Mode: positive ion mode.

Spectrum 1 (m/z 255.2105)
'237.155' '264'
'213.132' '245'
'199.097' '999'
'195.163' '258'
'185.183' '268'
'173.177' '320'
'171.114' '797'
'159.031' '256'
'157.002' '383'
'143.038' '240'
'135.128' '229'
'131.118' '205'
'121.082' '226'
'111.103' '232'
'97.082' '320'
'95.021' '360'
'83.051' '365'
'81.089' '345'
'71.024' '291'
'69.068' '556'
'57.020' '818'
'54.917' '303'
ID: Formula: undetermined. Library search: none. Retention time: 1040 s.

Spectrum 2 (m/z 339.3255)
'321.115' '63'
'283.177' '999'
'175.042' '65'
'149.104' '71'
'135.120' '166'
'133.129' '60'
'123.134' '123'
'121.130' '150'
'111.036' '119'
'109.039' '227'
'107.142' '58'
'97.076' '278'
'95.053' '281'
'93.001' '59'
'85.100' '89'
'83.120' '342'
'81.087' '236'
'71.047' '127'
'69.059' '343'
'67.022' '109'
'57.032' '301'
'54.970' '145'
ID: Formula: undetermined. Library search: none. Retention time: 1041 s.

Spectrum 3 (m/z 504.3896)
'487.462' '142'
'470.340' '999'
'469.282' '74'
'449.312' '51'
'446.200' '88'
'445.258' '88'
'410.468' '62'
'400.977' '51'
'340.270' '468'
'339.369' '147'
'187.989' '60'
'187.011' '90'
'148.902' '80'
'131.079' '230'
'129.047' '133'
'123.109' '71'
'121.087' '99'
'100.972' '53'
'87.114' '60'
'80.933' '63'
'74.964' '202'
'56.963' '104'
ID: Composition C27H54NO7+; not identified further. A better scan would help confirm this. Some main peaks are unassigned, so the spectrum may be mixed. Retention time: 1041 s.

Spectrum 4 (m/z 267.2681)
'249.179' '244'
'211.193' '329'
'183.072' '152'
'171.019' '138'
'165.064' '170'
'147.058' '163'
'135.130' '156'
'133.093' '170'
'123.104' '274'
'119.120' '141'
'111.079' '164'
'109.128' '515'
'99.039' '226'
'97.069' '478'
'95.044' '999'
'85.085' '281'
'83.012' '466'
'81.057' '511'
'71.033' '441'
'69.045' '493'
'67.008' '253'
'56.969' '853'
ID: Formula: undetermined. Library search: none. Retention time: 1041 s.

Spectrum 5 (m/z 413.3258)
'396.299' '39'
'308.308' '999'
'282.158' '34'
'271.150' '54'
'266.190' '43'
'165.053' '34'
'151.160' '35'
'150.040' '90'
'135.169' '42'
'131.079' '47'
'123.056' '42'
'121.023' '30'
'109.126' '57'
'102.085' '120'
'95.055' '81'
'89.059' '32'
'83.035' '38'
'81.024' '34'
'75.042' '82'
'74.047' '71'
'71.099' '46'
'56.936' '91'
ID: Composition C24H45O5+; not identified further. A better scan would help confirm this. Retention time: 1041 s.

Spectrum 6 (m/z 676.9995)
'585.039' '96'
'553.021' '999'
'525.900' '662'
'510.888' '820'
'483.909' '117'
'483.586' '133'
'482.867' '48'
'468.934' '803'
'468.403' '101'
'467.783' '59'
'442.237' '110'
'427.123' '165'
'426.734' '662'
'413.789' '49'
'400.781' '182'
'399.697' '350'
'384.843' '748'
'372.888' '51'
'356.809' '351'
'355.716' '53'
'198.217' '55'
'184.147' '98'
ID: Reads as inorganic or metal-containing ion. (p = 0.65). Retention time: 1041 s.

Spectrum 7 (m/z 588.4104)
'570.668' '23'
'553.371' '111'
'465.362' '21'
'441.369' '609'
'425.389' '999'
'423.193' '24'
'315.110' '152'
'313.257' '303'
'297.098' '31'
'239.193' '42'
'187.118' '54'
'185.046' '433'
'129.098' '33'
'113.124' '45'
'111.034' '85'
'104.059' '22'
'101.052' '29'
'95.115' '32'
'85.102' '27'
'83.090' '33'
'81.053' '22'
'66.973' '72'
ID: Tentative composition C31H58NO9+. This ion alone may not settle the call. Retention time: 1041 s.

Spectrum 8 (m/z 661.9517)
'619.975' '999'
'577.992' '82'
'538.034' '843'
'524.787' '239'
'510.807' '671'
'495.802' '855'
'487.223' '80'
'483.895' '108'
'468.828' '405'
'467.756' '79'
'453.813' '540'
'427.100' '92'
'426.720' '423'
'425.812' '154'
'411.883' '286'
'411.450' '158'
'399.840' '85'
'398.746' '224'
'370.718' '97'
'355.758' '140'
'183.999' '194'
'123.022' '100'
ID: Reads as inorganic or metal-containing ion. (p = 0.65). Retention time: 1041 s.

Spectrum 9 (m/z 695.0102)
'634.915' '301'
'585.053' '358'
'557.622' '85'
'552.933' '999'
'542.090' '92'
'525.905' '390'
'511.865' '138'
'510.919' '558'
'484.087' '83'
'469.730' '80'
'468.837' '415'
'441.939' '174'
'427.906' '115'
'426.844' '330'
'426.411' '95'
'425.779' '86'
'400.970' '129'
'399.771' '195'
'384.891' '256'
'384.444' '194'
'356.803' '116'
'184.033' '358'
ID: Reads as inorganic or metal-containing ion. (p = 0.65). Retention time: 1042 s.

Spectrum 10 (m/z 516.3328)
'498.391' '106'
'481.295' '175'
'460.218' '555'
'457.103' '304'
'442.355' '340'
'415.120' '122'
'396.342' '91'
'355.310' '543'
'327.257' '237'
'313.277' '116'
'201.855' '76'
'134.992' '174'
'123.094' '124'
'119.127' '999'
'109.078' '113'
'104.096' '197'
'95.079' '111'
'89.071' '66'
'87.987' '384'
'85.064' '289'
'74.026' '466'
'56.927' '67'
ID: Losses from the precursor: H2O + NH3 to 481.295. Formula: undetermined. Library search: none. Retention time: 1042 s.

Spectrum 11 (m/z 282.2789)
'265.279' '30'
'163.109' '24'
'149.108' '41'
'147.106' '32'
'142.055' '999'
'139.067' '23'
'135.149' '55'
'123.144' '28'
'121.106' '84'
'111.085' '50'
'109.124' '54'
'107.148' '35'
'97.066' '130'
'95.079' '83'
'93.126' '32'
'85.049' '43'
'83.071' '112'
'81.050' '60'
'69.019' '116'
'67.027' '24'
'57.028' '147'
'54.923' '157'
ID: Tentative composition C18H36NO+. A better scan would help confirm this. Some main peaks are unassigned, so the spectrum may be mixed. Retention time: 1042 s.

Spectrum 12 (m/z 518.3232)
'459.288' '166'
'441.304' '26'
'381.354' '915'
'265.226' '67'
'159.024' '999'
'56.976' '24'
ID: Tentative composition C24H50NNaO7P+. A better scan would help confirm this. Retention time: 1042 s.

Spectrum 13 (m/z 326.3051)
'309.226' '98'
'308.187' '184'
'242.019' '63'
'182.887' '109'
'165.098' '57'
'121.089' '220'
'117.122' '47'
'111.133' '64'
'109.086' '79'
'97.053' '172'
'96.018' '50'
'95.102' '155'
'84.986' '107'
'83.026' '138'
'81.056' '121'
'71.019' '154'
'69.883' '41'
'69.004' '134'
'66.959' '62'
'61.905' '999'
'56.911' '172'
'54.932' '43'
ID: Tentative composition C20H40NO2+. Some main peaks are unassigned, so the spectrum may be mixed. Retention time: 1042 s.

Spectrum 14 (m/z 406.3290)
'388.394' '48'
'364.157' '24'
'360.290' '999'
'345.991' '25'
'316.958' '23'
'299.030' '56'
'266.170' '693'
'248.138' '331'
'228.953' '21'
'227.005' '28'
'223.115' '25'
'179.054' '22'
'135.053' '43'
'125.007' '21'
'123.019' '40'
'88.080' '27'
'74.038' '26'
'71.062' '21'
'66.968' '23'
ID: Tentative composition C23H45NNaO3+. This ion alone may not settle the call. Retention time: 1042 s.

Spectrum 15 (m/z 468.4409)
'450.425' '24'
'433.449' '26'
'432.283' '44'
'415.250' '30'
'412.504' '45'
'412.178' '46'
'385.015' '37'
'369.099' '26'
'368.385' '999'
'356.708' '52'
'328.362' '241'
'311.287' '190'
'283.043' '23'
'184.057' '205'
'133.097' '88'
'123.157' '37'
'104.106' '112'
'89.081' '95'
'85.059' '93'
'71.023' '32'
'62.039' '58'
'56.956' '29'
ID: Composition C29H58NO3+; not identified further. A better scan would help confirm this. Retention time: 1043 s.

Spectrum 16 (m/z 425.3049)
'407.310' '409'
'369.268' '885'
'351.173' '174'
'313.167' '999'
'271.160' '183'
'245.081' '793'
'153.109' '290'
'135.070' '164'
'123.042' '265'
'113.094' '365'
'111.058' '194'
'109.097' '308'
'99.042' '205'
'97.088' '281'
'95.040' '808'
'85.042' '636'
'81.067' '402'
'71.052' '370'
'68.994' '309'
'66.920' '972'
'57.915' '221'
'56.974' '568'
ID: Tentative composition C28H41O3+. The call may need more than this one scan. Some main peaks are unassigned, so the spectrum may be mixed. Retention time: 1043 s.

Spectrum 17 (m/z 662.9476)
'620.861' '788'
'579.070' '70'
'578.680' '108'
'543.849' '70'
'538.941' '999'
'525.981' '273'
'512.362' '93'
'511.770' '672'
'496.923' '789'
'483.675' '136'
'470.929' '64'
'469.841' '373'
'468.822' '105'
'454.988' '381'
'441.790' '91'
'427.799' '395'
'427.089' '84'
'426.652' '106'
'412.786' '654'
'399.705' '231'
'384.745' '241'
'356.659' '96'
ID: Reads as inorganic or metal-containing ion. (p = 0.65). Retention time: 1043 s.

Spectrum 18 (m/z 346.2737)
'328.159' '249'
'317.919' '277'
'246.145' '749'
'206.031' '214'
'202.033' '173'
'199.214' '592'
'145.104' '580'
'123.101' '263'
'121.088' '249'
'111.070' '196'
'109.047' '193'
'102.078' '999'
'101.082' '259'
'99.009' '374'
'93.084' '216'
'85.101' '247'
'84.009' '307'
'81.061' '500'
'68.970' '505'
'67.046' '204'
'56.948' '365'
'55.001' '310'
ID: Tentative composition C22H36NO2+. Some main peaks are unassigned, so the spectrum may be mixed. Retention time: 1043 s.

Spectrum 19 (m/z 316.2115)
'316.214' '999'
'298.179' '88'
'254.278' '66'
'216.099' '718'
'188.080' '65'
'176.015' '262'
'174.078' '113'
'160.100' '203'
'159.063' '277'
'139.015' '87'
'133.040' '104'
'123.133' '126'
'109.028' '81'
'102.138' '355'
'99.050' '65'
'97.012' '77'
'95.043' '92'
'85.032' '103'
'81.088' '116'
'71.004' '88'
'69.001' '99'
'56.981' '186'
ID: Formula: undetermined. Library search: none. Retention time: 1044 s.

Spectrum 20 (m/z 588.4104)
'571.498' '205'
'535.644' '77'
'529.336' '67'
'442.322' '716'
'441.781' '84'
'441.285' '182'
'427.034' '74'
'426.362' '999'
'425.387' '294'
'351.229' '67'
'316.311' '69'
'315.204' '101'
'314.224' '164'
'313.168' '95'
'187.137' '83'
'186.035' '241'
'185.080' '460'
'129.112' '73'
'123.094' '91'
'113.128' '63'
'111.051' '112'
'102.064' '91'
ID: Tentative composition C31H58NO9+. This ion alone may not settle the call. Retention time: 1044 s.

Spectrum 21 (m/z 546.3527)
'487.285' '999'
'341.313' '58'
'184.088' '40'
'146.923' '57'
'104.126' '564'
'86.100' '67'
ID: Tentative composition C26H54NNaO7P+. Some main peaks are unassigned, so the spectrum may be mixed. Retention time: 1044 s.

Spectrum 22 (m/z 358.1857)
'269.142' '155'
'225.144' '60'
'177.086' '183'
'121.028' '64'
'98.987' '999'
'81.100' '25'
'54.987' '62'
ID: Composition C17H28NO7+; not identified further. A better scan would help confirm this. Some main peaks are unassigned, so the spectrum may be mixed. Retention time: 1044 s.

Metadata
Source: Homo sapiens
Instrument: Orbitrap Eclipse
Preparation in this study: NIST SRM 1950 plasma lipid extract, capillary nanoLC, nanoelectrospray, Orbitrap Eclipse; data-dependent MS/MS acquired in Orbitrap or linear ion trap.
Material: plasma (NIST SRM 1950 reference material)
Method: MS/MS in quadrupole linear ion trap
Title: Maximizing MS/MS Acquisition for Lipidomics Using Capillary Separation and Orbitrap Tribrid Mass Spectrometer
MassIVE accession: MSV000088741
